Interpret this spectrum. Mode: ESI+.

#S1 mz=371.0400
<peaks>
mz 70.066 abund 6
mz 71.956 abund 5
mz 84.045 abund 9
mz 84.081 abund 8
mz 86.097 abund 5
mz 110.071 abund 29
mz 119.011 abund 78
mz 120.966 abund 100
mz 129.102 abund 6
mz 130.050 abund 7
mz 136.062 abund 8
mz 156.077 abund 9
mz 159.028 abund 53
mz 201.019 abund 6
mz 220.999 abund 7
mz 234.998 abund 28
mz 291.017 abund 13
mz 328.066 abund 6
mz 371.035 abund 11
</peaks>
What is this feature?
Small ions: 156.077 C6H10N3O2+, 136.062 C5H6N5+, 130.050 C5H8NO3+, 129.102 C6H13N2O+, 110.071 C5H8N3+, 86.097 C5H12N+, 84.081 C5H10N+, 84.045 C4H6NO+, 70.066 C4H8N+. Often a marker: 110.071 (histidine immonium); isomers are possible. Observed at 19 s.

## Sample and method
Source: Mus musculus
MS platform: Q Exactive
This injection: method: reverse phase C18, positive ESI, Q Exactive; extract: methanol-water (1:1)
Study: ABX 3D Mouse Plates 1-16
